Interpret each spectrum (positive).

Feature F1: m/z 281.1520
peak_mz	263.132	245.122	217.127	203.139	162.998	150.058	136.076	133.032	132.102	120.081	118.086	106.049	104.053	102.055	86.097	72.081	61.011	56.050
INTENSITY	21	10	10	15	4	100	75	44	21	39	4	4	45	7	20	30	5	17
Small ions: 132.102 C6H14NO2+, 120.081 C8H10N+, 102.055 C4H8NO2+, 86.097 C5H12N+, 72.081 C4H10N+, 56.050 C3H6N+. Commonly read as 120.081 (phenylalanine immonium), 86.097 (leucine or isoleucine immonium), though other structures fit. RT 0.8 min.

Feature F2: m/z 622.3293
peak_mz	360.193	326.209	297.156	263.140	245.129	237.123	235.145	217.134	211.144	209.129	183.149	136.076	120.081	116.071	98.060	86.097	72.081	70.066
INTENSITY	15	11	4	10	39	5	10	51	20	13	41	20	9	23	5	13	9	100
Small ions: 136.076 C8H10NO+, 120.081 C8H10N+, 116.071 C5H10NO2+, 86.097 C5H12N+, 72.081 C4H10N+, 70.066 C4H8N+. Commonly read as 136.076 (tyrosine immonium), 70.066 (proline immonium), though other structures fit. RT 5.5 min.

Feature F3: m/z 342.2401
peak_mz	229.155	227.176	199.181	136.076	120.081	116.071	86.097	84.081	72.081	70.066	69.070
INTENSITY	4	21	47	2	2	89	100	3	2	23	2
Tentatively Ile-Ile-Pro, CCC(C)C(N)C(=O)NC(C(=O)N1CCCC1C(=O)O)C(C)CC or a related isomer (C17H31N3O4, [M+H]+). Likely class: Carboxylic acids and derivatives. RT 3.0 min.
Possible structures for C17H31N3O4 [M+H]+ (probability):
  Ile-Ile-Pro, CCC(C)C(N)C(=O)NC(C(=O)N1CCCC1C(=O)O)C(C)CC (25%)
  Ile-Leu-Pro, CCC(C)C(N)C(=O)NC(CC(C)C)C(=O)N1CCCC1C(=O)O (8%)
  Leu-Ile-Pro, CCC(C)C(NC(=O)C(N)CC(C)C)C(=O)N1CCCC1C(=O)O (5%)
  Leu-Leu-Pro, CC(C)CC(N)C(=O)NC(CC(C)C)C(=O)N1CCCC1C(=O)O (5%)
  something else (57%)
Fragment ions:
  m/z 70.066 C4H8N+
  m/z 86.097 C5H12N+
  m/z 116.071 C5H10NO2+
  m/z 199.181 C11H23N2O+
  m/z 227.176 C12H23N2O2+
  m/z 229.155 C11H21N2O3+

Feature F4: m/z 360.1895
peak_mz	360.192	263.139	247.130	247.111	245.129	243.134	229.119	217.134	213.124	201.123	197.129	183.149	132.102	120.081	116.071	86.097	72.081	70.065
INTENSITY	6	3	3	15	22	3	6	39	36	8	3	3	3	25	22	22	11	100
Small ions: 120.081 C8H10N+, 116.071 C5H10NO2+, 86.097 C5H12N+, 72.081 C4H10N+, 70.065 C4H8N+. Commonly read as 120.081 (phenylalanine immonium), 86.097 (leucine or isoleucine immonium), 70.065 (proline immonium), though other structures fit. RT 3.0 min.

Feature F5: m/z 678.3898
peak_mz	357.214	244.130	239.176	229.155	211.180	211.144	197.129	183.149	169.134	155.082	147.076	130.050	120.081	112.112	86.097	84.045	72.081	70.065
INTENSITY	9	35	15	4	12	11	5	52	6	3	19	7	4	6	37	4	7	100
Small ions: 169.134 C9H17N2O+, 147.076 C5H11N2O3+, 130.050 C5H8NO3+, 112.112 C7H14N+, 86.097 C5H12N+, 72.081 C4H10N+, 70.065 C4H8N+. Commonly read as 86.097 (leucine or isoleucine immonium), 70.065 (proline immonium), though other structures fit. RT 5.6 min.

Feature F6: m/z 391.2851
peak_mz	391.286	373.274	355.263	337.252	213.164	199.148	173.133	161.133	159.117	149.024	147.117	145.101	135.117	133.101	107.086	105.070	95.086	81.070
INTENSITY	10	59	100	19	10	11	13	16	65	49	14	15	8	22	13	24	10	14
Likely cholic acid, CC(CCC(=O)O)C1CCC2C3C(O)CC4CC(O)CCC4(C)C3CC(O)C12C or a close isomer (C24H40O5, [M+H-H2O]+). Likely class: Steroids and steroid derivatives. RT 10.0 min.
Possible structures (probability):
  cholic acid, CC(CCC(=O)O)C1CCC2C3C(O)CC4CC(O)CCC4(C)C3CC(O)C12C as [M+H-H2O]+ (45%)
  3beta-Hydroxy-11-oxo-5beta-cholan-24-oic Acid, CC(CCC(=O)O)C1CCC2C3CCC4CC(O)CCC4(C)C3C(=O)CC12C as [M+H]+ (5%)
  3alpha,12beta-Dihydroxy-5beta-chol-9(11)-en-24-oic Acid, CC(CCC(=O)O)C1CCC2C3CCC4CC(O)CCC4(C)C3=CC(O)C12C as [M+H]+ (5%)
  something else (45%)
Fragment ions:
  m/z 81.070 C6H9+
  m/z 95.086 C7H11+
  m/z 105.070 C8H9+
  m/z 107.086 C8H11+
  m/z 133.101 C10H13+
  m/z 135.117 C10H15+
  m/z 145.101 C11H13+
  m/z 147.117 C11H15+
  m/z 149.024 C8H5O3+
  m/z 159.117 C12H15+
  m/z 161.133 C12H17+
  m/z 173.133 C13H17+
  m/z 199.148 C15H19+
  m/z 213.164 C16H21+
  m/z 337.252 C24H33O+ loss of 3 H2O
  m/z 355.263 C24H35O2+ loss of 2 H2O
  m/z 373.274 C24H37O3+ loss of H2O
  m/z 391.286 C24H39O4+ (precursor)

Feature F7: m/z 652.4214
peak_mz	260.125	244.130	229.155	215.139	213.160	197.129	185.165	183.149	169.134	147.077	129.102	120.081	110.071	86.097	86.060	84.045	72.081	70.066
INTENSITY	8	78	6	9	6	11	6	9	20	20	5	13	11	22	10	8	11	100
Small ions: 169.134 C9H17N2O+, 147.077 C5H11N2O3+, 129.102 C6H13N2O+, 120.081 C8H10N+, 110.071 C5H8N3+, 86.097 C5H12N+, 86.060 C4H8NO+, 84.045 C4H6NO+, 72.081 C4H10N+, 70.066 C4H8N+. Commonly read as 86.097 (leucine or isoleucine immonium), 70.066 (proline immonium), though other structures fit. RT 5.1 min.

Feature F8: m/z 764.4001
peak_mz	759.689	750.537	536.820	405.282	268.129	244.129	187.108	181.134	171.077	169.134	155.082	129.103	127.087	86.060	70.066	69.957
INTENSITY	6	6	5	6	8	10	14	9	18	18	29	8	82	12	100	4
Small ions: 171.077 C7H11N2O3+, 169.134 C9H17N2O+, 155.082 C7H11N2O2+, 129.103 C6H13N2O+, 127.087 C6H11N2O+, 86.060 C4H8NO+, 70.066 C4H8N+. Commonly read as 70.066 (proline immonium), though other structures fit. RT 2.4 min.

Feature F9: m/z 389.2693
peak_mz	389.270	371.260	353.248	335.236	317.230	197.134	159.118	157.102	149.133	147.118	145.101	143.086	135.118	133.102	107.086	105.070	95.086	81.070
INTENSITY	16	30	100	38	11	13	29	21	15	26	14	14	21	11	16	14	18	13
Likely CC(CCC(=O)O)C1CCC2C3C(O)C(O)C4CC(O)CCC4(C)C3CC(O)C12C or a close isomer (C24H40O6, [M+H-2H2O]+). Likely class: Steroids and steroid derivatives. RT 9.0 min.
Possible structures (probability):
  3beta,7alpha,12alpha-Trihydroxychol-5-en-24-oic Acid, CC(CCC(=O)O)C1CCC2C3C(O)C=C4CC(O)CCC4(C)C3CC(O)C12C as [M+H-H2O]+ (11%)
  CC(CCC(=O)O)C1CCC2C3C(O)C(O)C4CC(O)CCC4(C)C3CC(O)C12C as [M+H-2H2O]+ (5%)
  CC(CCC(=O)O)C1CCC2C3C(=O)C(O)C4CC(O)CCC4(C)C3CCC12C as [M+H-H2O]+ (4%)
  something else (80%)
Fragment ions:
  m/z 81.070 C6H9+
  m/z 95.086 C7H11+
  m/z 105.070 C8H9+
  m/z 107.086 C8H11+
  m/z 133.102 C10H13+
  m/z 135.118 C10H15+
  m/z 143.086 C11H11+
  m/z 145.101 C11H13+
  m/z 147.118 C11H15+
  m/z 149.133 C11H17+
  m/z 335.236 C24H31O+ loss of 3 H2O
  m/z 353.248 C24H33O2+ loss of 2 H2O
  m/z 389.270 C24H37O4+ (precursor)

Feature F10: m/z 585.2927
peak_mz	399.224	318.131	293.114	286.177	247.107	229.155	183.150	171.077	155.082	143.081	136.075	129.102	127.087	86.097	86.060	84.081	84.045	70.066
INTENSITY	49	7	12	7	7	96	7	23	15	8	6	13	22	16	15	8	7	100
Tentative formulas, best first: C30H41N4O8+, score 0.11. Small ions: 171.077 C7H11N2O3+, 155.082 C7H11N2O2+, 143.081 C6H11N2O2+, 129.102 C6H13N2O+, 127.087 C6H11N2O+, 86.097 C5H12N+, 86.060 C4H8NO+, 84.081 C5H10N+, 84.045 C4H6NO+, 70.066 C4H8N+. Commonly read as 86.097 (leucine or isoleucine immonium), 70.066 (proline immonium), though other structures fit. RT 2.5 min.

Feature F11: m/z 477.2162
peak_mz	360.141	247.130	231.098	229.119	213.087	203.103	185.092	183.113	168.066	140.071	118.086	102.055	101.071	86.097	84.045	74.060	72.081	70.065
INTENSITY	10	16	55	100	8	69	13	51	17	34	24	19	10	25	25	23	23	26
Small ions: 168.066 C8H10NO3+, 140.071 C7H10NO2+, 118.086 C5H12NO2+, 102.055 C4H8NO2+, 101.071 C4H9N2O+, 86.097 C5H12N+, 84.045 C4H6NO+, 74.060 C3H8NO+, 72.081 C4H10N+, 70.065 C4H8N+. Commonly read as 86.097 (leucine or isoleucine immonium), 84.045 (glutamate or glutamine fragment), 70.065 (proline immonium), though other structures fit. RT 1.1 min.

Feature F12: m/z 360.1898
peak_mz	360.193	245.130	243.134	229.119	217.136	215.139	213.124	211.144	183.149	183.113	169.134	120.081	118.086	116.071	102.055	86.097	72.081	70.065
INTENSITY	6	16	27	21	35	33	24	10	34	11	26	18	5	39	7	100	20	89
Small ions: 169.134 C9H17N2O+, 120.081 C8H10N+, 118.086 C5H12NO2+, 116.071 C5H10NO2+, 102.055 C4H8NO2+, 86.097 C5H12N+, 72.081 C4H10N+, 70.065 C4H8N+. Commonly read as 120.081 (phenylalanine immonium), 86.097 (leucine or isoleucine immonium), 70.065 (proline immonium), though other structures fit. RT 2.2 min.

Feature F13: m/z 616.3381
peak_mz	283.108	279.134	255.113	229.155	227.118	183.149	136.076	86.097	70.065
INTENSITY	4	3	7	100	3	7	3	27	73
Tentative formulas, best first: C36H46N3O6+, score 0.09. Small ions: 86.097 C5H12N+, 70.065 C4H8N+. Commonly read as 86.097 (leucine or isoleucine immonium), 70.065 (proline immonium), though other structures fit. RT 6.8 min.

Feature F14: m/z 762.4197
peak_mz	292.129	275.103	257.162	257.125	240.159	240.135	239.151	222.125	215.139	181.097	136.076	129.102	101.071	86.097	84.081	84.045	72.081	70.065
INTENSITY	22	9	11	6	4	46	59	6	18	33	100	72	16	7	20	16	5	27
C35H56N9O10+; most likely C35H55N9O10 as [M+H]+. No structure assigned. Likely class: Polypeptides. RT 1.0 min.
Possible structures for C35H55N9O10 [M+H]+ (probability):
  CC(C)C(NC(=O)C1CCCN1C(=O)C(CCCCN)NC(=O)C(CCC(N)=O)NC(=O)C(CCC(N)=O)NC(=O)C(N)Cc1ccc(O)cc1)C(=O)O (in silico) (21%)
  something else (79%)
Fragment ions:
  m/z 70.065 C4H8N+
  m/z 72.081 C4H10N+
  m/z 84.045 C4H6NO+
  m/z 84.081 C5H10N+
  m/z 86.097 C5H12N+
  m/z 101.071 C4H9N2O+
  m/z 129.102 C6H13N2O+
  m/z 136.076 C8H10NO+
  m/z 181.097 C9H13N2O2+
  m/z 215.139 C10H19N2O3+
  m/z 239.151 C11H19N4O2+
  m/z 240.135 C11H18N3O3+
  m/z 257.162 C11H21N4O3+
  m/z 292.129 C14H18N3O4+

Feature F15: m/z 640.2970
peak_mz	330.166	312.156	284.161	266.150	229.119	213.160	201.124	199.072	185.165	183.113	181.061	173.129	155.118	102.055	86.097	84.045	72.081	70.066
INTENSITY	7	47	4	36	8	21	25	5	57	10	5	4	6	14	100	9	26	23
C25H47N5O12P+; most likely C25H46N5O12P as [M+H]+. No structure assigned. RT 4.5 min.
Fragment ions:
  m/z 70.066 C4H8N+
  m/z 72.081 C4H10N+
  m/z 84.045 C4H6NO+
  m/z 86.097 C5H12N+
  m/z 102.055 C4H8NO2+
  m/z 155.118 C8H15N2O+
  m/z 173.129 C8H17N2O2+
  m/z 181.061 C8H9N2O3+
  m/z 183.113 C9H15N2O2+
  m/z 185.165 C10H21N2O+
  m/z 199.072 C8H11N2O4+
  m/z 201.124 C9H17N2O3+
  m/z 213.160 C11H21N2O2+
  m/z 229.119 C10H17N2O4+
  m/z 266.150 C13H20N3O3+
  m/z 284.161 C13H22N3O4+
  m/z 312.156 C14H22N3O5+
  m/z 330.166 C14H24N3O6+

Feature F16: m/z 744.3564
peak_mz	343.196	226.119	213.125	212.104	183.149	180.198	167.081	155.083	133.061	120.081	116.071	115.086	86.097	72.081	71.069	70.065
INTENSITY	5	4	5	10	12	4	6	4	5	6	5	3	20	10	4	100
Ion formula probably C35H50N7O11+. RT 5.8 min.
Fragment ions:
  m/z 70.065 C4H8N+
  m/z 72.081 C4H10N+
  m/z 86.097 C5H12N+
  m/z 116.071 C5H10NO2+
  m/z 120.081 C8H10N+
  m/z 133.061 C4H9N2O3+
  m/z 167.081 C8H11N2O2+
  m/z 183.149 C10H19N2O+
  m/z 212.104 C9H14N3O3+
  m/z 343.196 C14H31O9+

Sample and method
Source: Bacteroides thetaiotaomicron
MS platform: Q Exactive
Preparation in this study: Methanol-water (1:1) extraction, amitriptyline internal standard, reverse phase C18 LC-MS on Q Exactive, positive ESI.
Dose: 100 uL
Extract: methanol-water (1:1)
Medium: diluted BHI
Method: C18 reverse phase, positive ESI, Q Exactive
Strain: VPI-5482
Setting: anaerobic
Time: 12 h
Treatment: none (BHI only)
Material: culture supernatant
Data set: Bacteroides thetaiotaomicron
Accession: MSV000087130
